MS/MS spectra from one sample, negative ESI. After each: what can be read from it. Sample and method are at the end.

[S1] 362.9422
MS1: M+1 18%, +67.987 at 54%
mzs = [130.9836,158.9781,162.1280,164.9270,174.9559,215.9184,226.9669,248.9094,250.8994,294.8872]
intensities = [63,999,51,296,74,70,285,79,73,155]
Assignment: Likely inorganic or metal-containing ion. (p = 0.80). It comes off at 399 s. CE 25.

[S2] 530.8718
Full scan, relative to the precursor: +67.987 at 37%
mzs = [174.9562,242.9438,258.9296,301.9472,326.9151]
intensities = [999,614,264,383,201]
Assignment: Likely inorganic or metal-containing ion. (p = 0.80). It comes off at 399 s. CE 25.

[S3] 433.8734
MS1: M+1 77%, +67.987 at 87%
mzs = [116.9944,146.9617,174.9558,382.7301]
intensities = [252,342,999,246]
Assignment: Likely inorganic or metal-containing ion. (p = 0.65). It comes off at 399 s. CE 25.

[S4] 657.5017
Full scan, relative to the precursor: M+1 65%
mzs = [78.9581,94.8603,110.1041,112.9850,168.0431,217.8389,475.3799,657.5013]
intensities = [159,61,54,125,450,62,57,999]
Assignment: Likely the lipid SM 31:2;O2 (C36H71N2O6P, [M-H]-). It comes off at 398 s. CE 25.

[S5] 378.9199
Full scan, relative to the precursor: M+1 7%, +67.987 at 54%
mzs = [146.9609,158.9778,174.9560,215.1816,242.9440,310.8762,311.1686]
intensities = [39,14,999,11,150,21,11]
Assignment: Likely inorganic or metal-containing ion. (p = 0.80). It comes off at 400 s. CE 25.

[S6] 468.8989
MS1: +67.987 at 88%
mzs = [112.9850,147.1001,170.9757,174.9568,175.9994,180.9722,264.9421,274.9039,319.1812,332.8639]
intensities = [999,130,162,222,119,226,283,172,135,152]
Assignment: Likely inorganic or metal-containing ion. (p = 0.80). It comes off at 398 s. CE 25.

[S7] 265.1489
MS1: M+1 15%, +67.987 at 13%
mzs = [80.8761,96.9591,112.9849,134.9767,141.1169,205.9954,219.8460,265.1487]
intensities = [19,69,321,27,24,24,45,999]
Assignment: Best ion formula, uncertain: C12H25O4S-. It comes off at 399 s. CE 25.

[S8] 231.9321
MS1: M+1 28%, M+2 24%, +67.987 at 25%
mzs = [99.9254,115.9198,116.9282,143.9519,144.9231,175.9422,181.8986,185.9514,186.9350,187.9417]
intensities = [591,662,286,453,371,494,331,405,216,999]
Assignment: Likely inorganic or metal-containing ion. (p = 0.80). It comes off at 398 s. CE 25.

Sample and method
Sample origin: Homo sapiens
Instrument: ABI Sciex 6600 TripleTOF
Preparation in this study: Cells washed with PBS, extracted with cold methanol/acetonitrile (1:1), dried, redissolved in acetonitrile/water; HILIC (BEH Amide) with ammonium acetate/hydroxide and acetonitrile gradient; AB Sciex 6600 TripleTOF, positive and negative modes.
Genotype: wild type
Material: Cultured cells
Strain: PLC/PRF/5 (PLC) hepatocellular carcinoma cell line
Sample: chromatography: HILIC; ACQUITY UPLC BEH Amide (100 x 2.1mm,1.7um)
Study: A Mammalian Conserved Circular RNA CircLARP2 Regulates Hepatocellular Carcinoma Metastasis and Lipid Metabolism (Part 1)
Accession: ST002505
